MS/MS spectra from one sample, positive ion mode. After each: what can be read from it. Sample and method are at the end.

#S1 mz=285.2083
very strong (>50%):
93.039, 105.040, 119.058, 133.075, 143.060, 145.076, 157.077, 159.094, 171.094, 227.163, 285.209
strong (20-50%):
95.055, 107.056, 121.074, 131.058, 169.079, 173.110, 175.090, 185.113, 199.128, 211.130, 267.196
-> Mass differences fit H2O to 267.196. Low-mass fragments fit 143.060 C9H7N2+. Elutes at 330 s.

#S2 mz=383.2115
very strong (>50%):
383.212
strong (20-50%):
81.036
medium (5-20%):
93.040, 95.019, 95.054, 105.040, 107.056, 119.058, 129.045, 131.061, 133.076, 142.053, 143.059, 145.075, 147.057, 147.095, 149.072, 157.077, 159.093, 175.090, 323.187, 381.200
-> Low-mass fragments fit 133.076 C8H9N2+, 129.045 C8H5N2+. Elutes at 320 s.

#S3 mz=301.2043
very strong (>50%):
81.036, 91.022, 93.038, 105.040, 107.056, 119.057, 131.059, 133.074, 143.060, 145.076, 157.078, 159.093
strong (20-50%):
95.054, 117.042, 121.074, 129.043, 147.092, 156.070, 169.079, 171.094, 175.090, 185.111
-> Not annotated. Elutes at 324 s.

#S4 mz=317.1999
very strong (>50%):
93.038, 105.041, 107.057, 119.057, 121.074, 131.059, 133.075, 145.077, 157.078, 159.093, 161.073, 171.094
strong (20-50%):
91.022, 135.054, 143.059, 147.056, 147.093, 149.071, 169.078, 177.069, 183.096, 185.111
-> Not annotated. Elutes at 345 s.

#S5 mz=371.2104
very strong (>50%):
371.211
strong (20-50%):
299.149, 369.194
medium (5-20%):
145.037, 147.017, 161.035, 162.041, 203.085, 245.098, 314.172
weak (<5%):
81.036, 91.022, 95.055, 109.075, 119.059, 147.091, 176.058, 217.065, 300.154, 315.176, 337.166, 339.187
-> Low-mass fragments fit 162.041 C6H4N5O+. Elutes at 341 s.

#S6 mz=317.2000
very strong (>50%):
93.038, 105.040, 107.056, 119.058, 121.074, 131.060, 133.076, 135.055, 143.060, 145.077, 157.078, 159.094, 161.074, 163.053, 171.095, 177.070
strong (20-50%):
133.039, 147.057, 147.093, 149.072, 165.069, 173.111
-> Low-mass fragments fit 143.060 C9H7N2+, 133.076 C8H9N2+. Elutes at 326 s.

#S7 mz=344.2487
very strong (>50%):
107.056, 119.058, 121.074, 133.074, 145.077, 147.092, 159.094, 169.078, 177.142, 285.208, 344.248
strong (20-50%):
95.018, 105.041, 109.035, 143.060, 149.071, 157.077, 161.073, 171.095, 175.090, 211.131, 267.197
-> Low-mass fragments fit 143.060 C9H7N2+. Elutes at 338 s.

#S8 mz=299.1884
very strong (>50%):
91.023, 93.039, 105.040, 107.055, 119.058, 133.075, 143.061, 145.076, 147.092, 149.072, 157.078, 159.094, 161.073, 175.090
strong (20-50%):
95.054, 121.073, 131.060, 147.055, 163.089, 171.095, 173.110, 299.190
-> Low-mass fragments fit 143.061 C9H7N2+. Elutes at 341 s.

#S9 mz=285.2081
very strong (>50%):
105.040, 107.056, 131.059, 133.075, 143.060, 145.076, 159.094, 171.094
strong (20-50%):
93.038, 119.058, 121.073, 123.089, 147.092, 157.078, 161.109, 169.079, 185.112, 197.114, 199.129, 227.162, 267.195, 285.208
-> Low-mass fragments fit 143.060 C9H7N2+. Elutes at 326 s.

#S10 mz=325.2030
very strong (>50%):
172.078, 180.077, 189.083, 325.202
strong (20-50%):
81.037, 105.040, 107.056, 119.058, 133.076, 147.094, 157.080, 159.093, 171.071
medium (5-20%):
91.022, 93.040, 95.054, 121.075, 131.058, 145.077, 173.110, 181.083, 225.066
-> Low-mass fragments fit 133.076 C8H9N2+. Elutes at 336 s.

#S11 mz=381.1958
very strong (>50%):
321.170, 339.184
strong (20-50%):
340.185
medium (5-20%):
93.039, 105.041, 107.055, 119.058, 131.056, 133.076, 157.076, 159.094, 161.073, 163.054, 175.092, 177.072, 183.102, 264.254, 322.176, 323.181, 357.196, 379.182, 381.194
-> Mass differences fit C2H2O to 339.184. Low-mass fragments fit 133.076 C8H9N2+. Elutes at 346 s.

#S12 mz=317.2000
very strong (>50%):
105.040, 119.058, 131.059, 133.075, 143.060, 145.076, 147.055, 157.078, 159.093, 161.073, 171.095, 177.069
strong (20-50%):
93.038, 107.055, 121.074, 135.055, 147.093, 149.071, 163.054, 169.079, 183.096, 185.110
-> Low-mass fragments fit 143.060 C9H7N2+. Elutes at 330 s.

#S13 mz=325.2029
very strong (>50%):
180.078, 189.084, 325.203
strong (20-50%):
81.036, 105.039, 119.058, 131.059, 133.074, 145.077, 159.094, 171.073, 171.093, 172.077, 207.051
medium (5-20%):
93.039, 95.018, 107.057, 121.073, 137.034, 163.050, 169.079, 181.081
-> Not annotated. Elutes at 335 s.

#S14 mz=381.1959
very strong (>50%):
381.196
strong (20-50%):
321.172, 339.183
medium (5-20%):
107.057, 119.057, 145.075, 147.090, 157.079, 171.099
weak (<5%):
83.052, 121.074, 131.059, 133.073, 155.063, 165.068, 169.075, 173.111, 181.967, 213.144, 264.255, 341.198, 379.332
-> Unknown. Elutes at 330 s.

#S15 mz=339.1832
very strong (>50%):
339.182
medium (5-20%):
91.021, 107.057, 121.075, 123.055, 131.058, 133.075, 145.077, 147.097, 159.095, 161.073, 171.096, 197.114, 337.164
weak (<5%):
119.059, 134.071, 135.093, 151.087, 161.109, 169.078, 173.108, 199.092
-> Low-mass fragments fit 173.108 C11H13N2+, 151.087 C8H11N2O+, 134.071 C7H8N3+, 123.055 C6H7N2O+. Elutes at 322 s.

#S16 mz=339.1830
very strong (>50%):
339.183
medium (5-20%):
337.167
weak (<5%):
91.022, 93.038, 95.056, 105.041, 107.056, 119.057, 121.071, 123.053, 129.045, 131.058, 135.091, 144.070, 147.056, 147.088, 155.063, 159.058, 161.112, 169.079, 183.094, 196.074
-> Low-mass fragments fit 129.045 C8H5N2+. Elutes at 329 s.

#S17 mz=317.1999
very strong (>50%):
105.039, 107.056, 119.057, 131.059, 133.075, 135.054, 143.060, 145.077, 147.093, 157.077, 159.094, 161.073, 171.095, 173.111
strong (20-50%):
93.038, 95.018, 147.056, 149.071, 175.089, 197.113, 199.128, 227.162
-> Low-mass fragments fit 143.060 C9H7N2+. Elutes at 339 s.

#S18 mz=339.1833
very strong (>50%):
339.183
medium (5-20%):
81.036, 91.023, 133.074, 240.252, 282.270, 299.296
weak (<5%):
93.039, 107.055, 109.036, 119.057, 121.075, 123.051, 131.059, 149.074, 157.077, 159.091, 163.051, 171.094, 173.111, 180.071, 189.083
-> Unassigned. Elutes at 339 s.

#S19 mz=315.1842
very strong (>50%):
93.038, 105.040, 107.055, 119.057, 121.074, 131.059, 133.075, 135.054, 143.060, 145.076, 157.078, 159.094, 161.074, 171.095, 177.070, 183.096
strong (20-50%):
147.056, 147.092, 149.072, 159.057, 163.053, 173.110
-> Low-mass fragments fit 143.060 C9H7N2+. Elutes at 329 s.

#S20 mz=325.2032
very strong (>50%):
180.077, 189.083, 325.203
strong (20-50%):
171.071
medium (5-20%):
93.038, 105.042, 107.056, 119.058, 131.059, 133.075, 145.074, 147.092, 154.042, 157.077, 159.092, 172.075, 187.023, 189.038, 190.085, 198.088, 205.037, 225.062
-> No confident match or formula. Elutes at 332 s.

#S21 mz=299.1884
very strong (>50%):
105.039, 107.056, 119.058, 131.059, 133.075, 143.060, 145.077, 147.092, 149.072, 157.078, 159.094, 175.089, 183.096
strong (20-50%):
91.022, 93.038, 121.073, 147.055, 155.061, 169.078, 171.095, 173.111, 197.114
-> Low-mass fragments fit 143.060 C9H7N2+. Elutes at 344 s.

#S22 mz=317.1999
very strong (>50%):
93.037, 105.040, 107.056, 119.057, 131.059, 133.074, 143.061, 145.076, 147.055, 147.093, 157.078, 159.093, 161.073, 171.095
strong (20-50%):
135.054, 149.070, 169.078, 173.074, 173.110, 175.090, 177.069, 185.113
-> Low-mass fragments fit 143.061 C9H7N2+. Elutes at 343 s.

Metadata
Organism or sample type: Sarcophyton glaucum
MS platform: maXis
Preparation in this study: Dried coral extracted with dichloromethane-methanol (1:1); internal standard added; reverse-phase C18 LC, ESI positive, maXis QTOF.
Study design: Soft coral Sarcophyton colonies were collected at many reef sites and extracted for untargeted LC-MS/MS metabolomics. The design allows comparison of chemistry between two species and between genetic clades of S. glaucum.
Run details: material: soft coral tissue, dried; genotype: clade D; extract: dichloromethane-methanol (1:1); method: C18 reverse phase, ESI positive, maXis; latitude and longitude as deposited: 7.54 N, 134.47 E
Data set: Sarcophyton coral samples from Palau
Repository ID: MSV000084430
